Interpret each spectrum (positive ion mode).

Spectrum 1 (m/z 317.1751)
m/z 95.0855 = 205 <C7H11+>; 133.1010 = 205 <C10H13+ loss of C9H12O4>; 157.1015 = 235 <C12H13+ loss of C7H12O4>; 183.1174 = 213 <C14H15+ loss of C5H10O4>; 253.1585 = 208 <C18H21O+ loss of CH2O2 + H2O>; 257.1543 = 247 <C17H21O2+ loss of C2H4O2>; 271.1698 = 536 <C18H23O2+ loss of CH2O2>; 299.1645 = 505 <C19H23O3+ loss of H2O>; 299.2008 = 337; 317.1750 = 999 <C19H25O4+ (precursor)>
Call: Ion C19H25O4+, likely [M+H]+ of C19H24O4; structure open. Observed at 527 s.

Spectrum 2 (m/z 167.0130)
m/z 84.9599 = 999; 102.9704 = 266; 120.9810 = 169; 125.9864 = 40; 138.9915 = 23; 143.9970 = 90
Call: Reads as inorganic or metal-containing ion. Observed at 527 s.

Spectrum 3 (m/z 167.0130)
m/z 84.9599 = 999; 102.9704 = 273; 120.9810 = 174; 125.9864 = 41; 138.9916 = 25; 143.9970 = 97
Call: Reads as inorganic or metal-containing ion. Observed at 533 s.

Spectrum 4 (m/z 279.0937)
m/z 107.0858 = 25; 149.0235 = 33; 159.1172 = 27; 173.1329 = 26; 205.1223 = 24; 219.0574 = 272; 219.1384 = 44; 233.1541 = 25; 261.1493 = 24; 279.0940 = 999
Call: Ion formula probably C18H16OP+. A better scan would help confirm this. Observed at 533 s.

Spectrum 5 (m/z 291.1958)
m/z 97.0649 = 633 <C6H9O+ loss of C12H18O2>; 99.0806 = 466 <C6H11O+ loss of C12H16O2>; 161.0600 = 453 <C10H9O2+ loss of C8H18O>; 171.1172 = 279 <C13H15+ loss of C5H12O3>; 193.0865 = 721 <C11H13O3+ loss of C7H14>; 243.2515 = 999; 245.1540 = 355 <C16H21O2+ loss of C2H6O>; 273.1493 = 278; 273.1849 = 951 <C18H25O2+ loss of H2O>; 291.1955 = 659 <C18H27O3+ (precursor)>
Call: Composition C18H27O3+; not identified further. Observed at 535 s.

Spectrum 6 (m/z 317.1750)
m/z 105.0700 = 152 <C8H9+>; 133.1013 = 179 <C10H13+ loss of C9H12O4>; 157.1015 = 141 <C12H13+ loss of C7H12O4>; 171.1171 = 188 <C13H15+ loss of C6H10O4>; 257.1176 = 140 <C16H17O3+ loss of C3H8O>; 257.1523 = 178; 271.1702 = 324 <C18H23O2+ loss of CH2O2>; 299.1642 = 323 <C19H23O3+ loss of H2O>; 299.2012 = 202; 317.1747 = 999 <C19H25O4+ (precursor)>
Call: Ion C19H25O4+, likely [M+H]+ of C19H24O4; structure open. Observed at 536 s.

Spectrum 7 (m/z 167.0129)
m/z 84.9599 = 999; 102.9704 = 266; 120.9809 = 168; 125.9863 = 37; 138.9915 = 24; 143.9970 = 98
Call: Reads as inorganic or metal-containing ion. Observed at 539 s.

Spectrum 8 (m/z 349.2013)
m/z 95.0857 = 278 <C7H11+>; 109.1013 = 276 <C8H13+>; 142.0265 = 248 <C6H6O4+•>; 171.1171 = 291 <C13H15+ loss of C7H14O5>; 208.2064 = 586; 271.1699 = 236 <C18H23O2+ loss of C2H6O3>; 285.1851 = 396 <C19H25O2+ loss of CH2O2 + H2O>; 313.1801 = 281 <C20H25O3+ loss of 2 H2O>; 331.1900 = 570 <C20H27O4+ loss of H2O>; 349.2004 = 999 <C20H29O5+ (precursor)>
Call: Composition C20H29O5+; not identified further. Observed at 543 s.

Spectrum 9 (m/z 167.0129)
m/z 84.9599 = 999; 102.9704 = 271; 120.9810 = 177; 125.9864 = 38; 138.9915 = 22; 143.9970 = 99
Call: Reads as inorganic or metal-containing ion. Observed at 546 s.

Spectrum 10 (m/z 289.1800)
m/z 88.0758 = 377; 106.0864 = 508; 119.0857 = 241 <C9H11+ loss of C9H14O3>; 145.1010 = 249; 159.0805 = 240 <C11H11O+ loss of C7H14O2>; 159.1166 = 251 <C12H15+ loss of C6H10O3>; 187.1117 = 243 <C13H15O+ loss of C5H10O2>; 243.1744 = 358 <C17H23O+ loss of CH2O2>; 271.1710 = 666; 289.1819 = 999 <C18H25O3+ (precursor)>
Call: Composition C18H25O3+; not identified further. Observed at 550 s.

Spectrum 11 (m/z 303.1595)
m/z 95.0855 = 277 <C7H11+>; 159.1169 = 267 <C12H15+ loss of C6H8O4>; 171.1167 = 300 <C13H15+ loss of C5H8O4>; 201.1278 = 245 <C14H17O+ loss of C4H6O3>; 239.1800 = 257; 243.1389 = 343 <C16H19O2+ loss of C2H4O2>; 257.1544 = 301 <C17H21O2+ loss of CH2O2>; 285.1490 = 481 <C18H21O3+ loss of H2O>; 285.1851 = 524; 303.1591 = 999 <C18H23O4+ (precursor)>
Call: Composition C18H23O4+; not identified further. Observed at 553 s.

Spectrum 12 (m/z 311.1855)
m/z 111.0427 = 41; 153.0548 = 96 <C8H9O3+ loss of C9H18O2>; 153.0910 = 35; 181.0496 = 44 <C9H9O4+ loss of C8H18O>; 191.1068 = 48 <C12H15O2+ loss of C5H12O3>; 209.1174 = 999 <C12H17O3+ loss of C5H10O2>; 237.1124 = 674 <C13H17O4+ loss of C4H10O>; 255.1229 = 120 <C13H19O5+ loss of C4H8>; 293.1753 = 52 <C17H25O4+ loss of H2O>; 311.1887 = 37 <C17H27O5+ (precursor)>
Call: Ion C17H27O5+, likely [M+H]+ of C17H26O5; structure open. Observed at 554 s.

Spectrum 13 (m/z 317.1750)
m/z 81.0702 = 187 <C6H9+>; 107.0856 = 201 <C8H11+>; 119.0857 = 209 <C9H11+ loss of C10H14O4>; 183.1171 = 183 <C14H15+ loss of C5H10O4>; 253.1591 = 184 <C18H21O+ loss of CH2O2 + H2O>; 257.1548 = 245 <C17H21O2+ loss of C2H4O2>; 271.1694 = 376 <C18H23O2+ loss of CH2O2>; 299.1644 = 353 <C19H23O3+ loss of H2O>; 299.2008 = 233; 317.1748 = 999 <C19H25O4+ (precursor)>
Call: Ion C19H25O4+, likely [M+H]+ of C19H24O4; structure open. Observed at 555 s.

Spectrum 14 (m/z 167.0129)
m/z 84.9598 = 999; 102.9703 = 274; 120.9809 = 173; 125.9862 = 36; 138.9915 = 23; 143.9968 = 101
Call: Reads as inorganic or metal-containing ion. Observed at 558 s.

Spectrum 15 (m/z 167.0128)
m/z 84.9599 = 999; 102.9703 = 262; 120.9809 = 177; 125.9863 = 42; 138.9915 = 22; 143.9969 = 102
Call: Reads as inorganic or metal-containing ion. Observed at 565 s.

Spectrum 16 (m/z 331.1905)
m/z 98.9843 = 188; 105.0336 = 937 <C7H5O+>; 133.1011 = 177 <C10H13+ loss of C10H14O4>; 145.1013 = 194; 267.1745 = 173 <C19H23O+ loss of CH2O2 + H2O>; 271.1694 = 224 <C18H23O2+ loss of C2H4O2>; 285.1851 = 348 <C19H25O2+ loss of CH2O2>; 312.9858 = 469; 313.1802 = 453 <C20H25O3+ loss of H2O>; 331.1901 = 999 <C20H27O4+ (precursor)>
Call: Composition C20H27O4+; not identified further. A better scan would help confirm this. Observed at 569 s.

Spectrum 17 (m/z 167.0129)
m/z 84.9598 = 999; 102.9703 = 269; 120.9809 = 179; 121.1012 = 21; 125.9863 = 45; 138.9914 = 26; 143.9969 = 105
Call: Reads as inorganic or metal-containing ion. Observed at 571 s.

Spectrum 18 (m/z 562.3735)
m/z 86.0964 = 32; 104.1071 = 999 <C5H14NO+>; 109.1010 = 22; 132.1021 = 180 <C6H14NO2+>; 562.3729 = 788 <C32H52NO7+ (precursor)>
Call: [M+H]+ of C32H51NO7; a weak lead is LDGCC 22:6, CCC=CCC=CCC=CCC=CCC=CCC=CCCC(=O)OCC(O)COC(OCC[N+](C)(C)C)C(=O)[O-] or something close to it. Likely class: Glycerolipids. Observed at 609 s.
Candidates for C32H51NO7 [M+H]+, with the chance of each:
- LDGCC 22:6, CCC=CCC=CCC=CCC=CCC=CCC=CCCC(=O)OCC(O)COC(OCC[N+](C)(C)C)C(=O)[O-]: 0.66
- CCC=CCC=CCC=CCC=CCC=CCC=CCCC(=O)OC(CO)COC(OCC[N+](C)(C)C)C(=O)[O-] (in silico): 0.03
- not listed: 0.31

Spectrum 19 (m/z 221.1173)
m/z 119.0855 = 130 <C9H11+ loss of C4H6O3>; 133.1009 = 150 <C10H13+ loss of C3H4O3>; 137.0598 = 438 <C8H9O2+ loss of C5H8O>; 161.0962 = 202 <C11H13O+ loss of C2H4O2>; 161.1327 = 141; 165.0548 = 363 <C9H9O3+ loss of C4H8>; 165.0912 = 237 <C10H13O2+ loss of C3H4O>; 175.1118 = 134 <C12H15O+ loss of CH2O2>; 193.1227 = 269 <C12H17O2+ loss of CO>; 221.1168 = 999 <C13H17O3+ (precursor)>
Call: Composition C13H17O3+; not identified further. A better scan would help confirm this. Observed at 614 s.

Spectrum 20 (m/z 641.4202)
m/z 107.0856 = 579 <C8H11+>; 119.0856 = 603 <C9H11+>; 121.1012 = 599 <C9H13+>; 157.1013 = 668 <C12H13+>; 165.0911 = 647 <C10H13O2+>; 203.1432 = 674 <C14H19O+>; 215.1433 = 586 <C15H19O+>; 221.1539 = 828 <C14H21O2+>; 549.3575 = 999 <C35H49O5+ loss of C7H8>; 641.4210 = 882 <C42H57O5+ (precursor)>
Call: Composition C42H57O5+; not identified further. Likely class: Prenol lipids. Observed at 617 s.
Candidates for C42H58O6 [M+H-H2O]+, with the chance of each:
- Fucoxanthin, CC(=O)OC1CC(C)(C)C(=C=CC(C)=CC=CC(C)=CC=CC=C(C)C=CC=C(C)C(=O)CC23OC2(C)CC(O)CC3(C)C)C(C)(O)C1: 0.23
- not listed: 0.77

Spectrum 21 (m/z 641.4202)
m/z 107.0857 = 519 <C8H11+>; 119.0857 = 579 <C9H11+>; 121.1012 = 609 <C9H13+>; 157.1013 = 677 <C12H13+>; 165.0912 = 690 <C10H13O2+>; 203.1433 = 667 <C14H19O+>; 215.1431 = 546 <C15H19O+>; 221.1548 = 786 <C14H21O2+>; 549.3577 = 999 <C35H49O5+ loss of C7H8>; 641.4243 = 903 <C42H57O5+ (precursor)>
Call: Composition C42H57O5+; not identified further. Likely class: Prenol lipids. Observed at 622 s.
Candidates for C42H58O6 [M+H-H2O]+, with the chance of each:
- Fucoxanthin, CC(=O)OC1CC(C)(C)C(=C=CC(C)=CC=CC(C)=CC=CC=C(C)C=CC=C(C)C(=O)CC23OC2(C)CC(O)CC3(C)C)C(C)(O)C1: 0.23
- not listed: 0.77

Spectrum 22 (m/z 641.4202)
m/z 107.0856 = 669 <C8H11+>; 121.1012 = 587 <C9H13+>; 149.0963 = 739 <C10H13O+>; 157.1013 = 601 <C12H13+>; 165.0913 = 617 <C10H13O2+>; 203.1433 = 613 <C14H19O+>; 215.1433 = 550 <C15H19O+>; 221.1540 = 675 <C14H21O2+>; 549.3577 = 999 <C35H49O5+ loss of C7H8>; 641.4241 = 820 <C42H57O5+ (precursor)>
Call: Composition C42H57O5+; not identified further. Likely class: Prenol lipids. Observed at 628 s.
Candidates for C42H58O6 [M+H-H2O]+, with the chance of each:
- Fucoxanthin, CC(=O)OC1CC(C)(C)C(=C=CC(C)=CC=CC(C)=CC=CC=C(C)C=CC=C(C)C(=O)CC23OC2(C)CC(O)CC3(C)C)C(C)(O)C1: 0.23
- not listed: 0.77

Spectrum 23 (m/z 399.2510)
m/z 81.0701 = 85 <C6H9+>; 83.0857 = 229 <C6H11+>; 95.0857 = 116 <C7H11+>; 98.9844 = 193 <H4O4P+>; 101.0962 = 399 <C6H13O+ (piece *CCOCCCC)>; 143.0105 = 206 <C2H8O5P+>; 199.0731 = 999 <C6H16O5P+>; 296.2943 = 126; 299.1618 = 376 <C12H28O6P+ (piece *OP(=O)(OCCOCCCC)OCCOCCCC)>; 358.1507 = 659
Call: Likely Tri(butoxyethyl)phosphate, CCCCOCCOP(=O)(OCCOCCCC)OCCOCCCC (C18H39O7P, [M+H]+). Likely class: Organic phosphoric acids and derivatives. Observed at 632 s.
Candidates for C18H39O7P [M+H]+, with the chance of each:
- Tri(butoxyethyl)phosphate, CCCCOCCOP(=O)(OCCOCCCC)OCCOCCCC: 0.76
- tris(6-hydroxyhexyl) phosphate, O=P(OCCCCCCO)(OCCCCCCO)OCCCCCCO: 0.04
- not listed: 0.20

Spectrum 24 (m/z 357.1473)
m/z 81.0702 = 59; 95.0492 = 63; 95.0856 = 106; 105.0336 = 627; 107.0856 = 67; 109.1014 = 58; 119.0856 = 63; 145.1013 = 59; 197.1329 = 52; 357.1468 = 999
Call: Small ions: 119.0856 C9H11+, 109.1014 C8H13+, 107.0856 C8H11+, 95.0856 C7H11+, 95.0492 C6H7O+, 81.0702 C6H9+. Observed at 632 s.

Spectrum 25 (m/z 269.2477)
m/z 81.0700 = 329 <C6H9+ loss of C11H24O2>; 83.0856 = 345 <C6H11+ loss of C11H22O2>; 95.0856 = 408 <C7H11+ loss of C10H22O2>; 97.1013 = 276 <C7H13+ loss of C10H20O2>; 109.1014 = 999 <C8H13+ loss of C9H20O2>; 121.1012 = 367 <C9H13+ loss of C8H20O2>; 123.1168 = 579 <C9H15+ loss of C8H18O2>; 133.1015 = 326 <C10H13+ loss of C7H20O2>; 149.1327 = 313; 228.2325 = 566
Call: Ion C17H33O2+, likely [M+H]+ of C17H32O2; structure open. Observed at 638 s.

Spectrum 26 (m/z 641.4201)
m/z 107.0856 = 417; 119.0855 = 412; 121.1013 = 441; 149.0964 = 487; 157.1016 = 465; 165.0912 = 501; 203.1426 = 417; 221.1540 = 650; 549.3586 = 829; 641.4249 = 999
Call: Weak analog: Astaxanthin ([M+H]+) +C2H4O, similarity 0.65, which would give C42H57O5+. Formula candidates: C42H57O5+, score 0.81. If right, neutral C42H56O5, [M+H]+. If C42H57O5+: main product ions: 549.3586 C35H49O5+, 221.1540 C14H21O2+, 203.1426 C14H19O+, 165.0912 C10H13O2+, 157.1016 C12H13+, 149.0964 C10H13O+, 121.1013 C9H13+, 119.0855 C9H11+, 107.0856 C8H11+. Observed at 640 s.

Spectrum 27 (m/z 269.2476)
m/z 81.0701 = 276 <C6H9+ loss of C11H24O2>; 83.0856 = 190 <C6H11+ loss of C11H22O2>; 95.0857 = 392 <C7H11+ loss of C10H22O2>; 109.1013 = 288 <C8H13+ loss of C9H20O2>; 121.1015 = 163 <C9H13+ loss of C8H20O2>; 171.0803 = 161; 213.1277 = 332; 227.1436 = 236; 228.2327 = 699; 269.2483 = 999 <C17H33O2+ (precursor)>
Call: Composition C17H33O2+; not identified further. Observed at 648 s.

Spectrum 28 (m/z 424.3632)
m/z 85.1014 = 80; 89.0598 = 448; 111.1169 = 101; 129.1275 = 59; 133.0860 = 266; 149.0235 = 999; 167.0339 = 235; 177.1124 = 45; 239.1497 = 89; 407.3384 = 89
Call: Composition C22H50NO6+; not identified further. Observed at 658 s.

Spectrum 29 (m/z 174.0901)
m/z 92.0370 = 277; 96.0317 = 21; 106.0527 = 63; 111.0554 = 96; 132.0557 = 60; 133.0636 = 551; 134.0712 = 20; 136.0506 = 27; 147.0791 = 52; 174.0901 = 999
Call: Small ions: 132.0557 C7H6N3+. Observed at 659 s.

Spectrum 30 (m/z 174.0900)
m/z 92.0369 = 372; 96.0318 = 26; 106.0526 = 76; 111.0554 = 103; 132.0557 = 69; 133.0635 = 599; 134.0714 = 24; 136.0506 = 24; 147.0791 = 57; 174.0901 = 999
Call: Small ions: 132.0557 C7H6N3+. Observed at 665 s.

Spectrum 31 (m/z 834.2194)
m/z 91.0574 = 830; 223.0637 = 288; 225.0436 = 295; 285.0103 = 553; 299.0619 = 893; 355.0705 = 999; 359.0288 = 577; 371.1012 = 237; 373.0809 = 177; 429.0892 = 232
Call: Reads as siloxane background ion. Observed at 666 s.

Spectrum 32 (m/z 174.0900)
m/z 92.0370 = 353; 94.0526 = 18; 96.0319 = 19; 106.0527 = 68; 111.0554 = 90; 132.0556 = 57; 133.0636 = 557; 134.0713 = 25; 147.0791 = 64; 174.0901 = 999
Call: Mass differences fit HCN to 147.0791. Small ions: 132.0556 C7H6N3+. Observed at 671 s.

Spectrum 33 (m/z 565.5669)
m/z 281.2951 = 313 <C18H37N2+>; 282.2794 = 999 <C18H36NO+>; 299.3058 = 267 <C18H39N2O+>; 309.3268 = 338 <C20H41N2+>; 310.3106 = 999 <C20H40NO+>; 327.3373 = 216 <C20H43N2O+>; 565.5676 = 152 <C36H73N2O2+ (precursor)>
Call: [M+H]+ of C36H72N2O2; probably N-[2-(hexadecanoylamino)ethyl]octadecanamide, CCCCCCCCCCCCCCCCCC(=O)NCCNC(=O)CCCCCCCCCCCCCCC or a near isomer. Likely class: Fatty Acyls. Observed at 674 s.
Candidates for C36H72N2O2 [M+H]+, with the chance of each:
- N-[2-(hexadecanoylamino)ethyl]octadecanamide, CCCCCCCCCCCCCCCCCC(=O)NCCNC(=O)CCCCCCCCCCCCCCC: 0.73
- not listed: 0.27

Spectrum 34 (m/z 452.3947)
m/z 85.1014 = 82 <C6H13+>; 89.0598 = 999; 107.0702 = 51 <C4H11O3+>; 133.0860 = 796; 140.0377 = 152; 149.0238 = 47; 151.0968 = 82 <C6H15O4+>; 177.1124 = 127; 195.1228 = 48 <C8H19O5+>; 239.1493 = 827 <C10H23O6+>
Call: [M+NH4]+ of C24H50O6; probably CCCCCCCCCCCCCCOCCOCCOCCOCCOCCO or a near isomer. Likely class: Organooxygen compounds. Observed at 676 s.
Candidates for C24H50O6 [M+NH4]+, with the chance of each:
- CCCCCCCCCCCCCCOCCOCCOCCOCCOCCO: 0.74
- not listed: 0.26

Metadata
Source given for the study: environmental samples
Instrument: Q Exactive
Method: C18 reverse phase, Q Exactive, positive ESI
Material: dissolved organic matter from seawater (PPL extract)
Extract: solid phase extraction (PPL), methanol
Dataset: Lab ETNP 2017 and 2018
Repository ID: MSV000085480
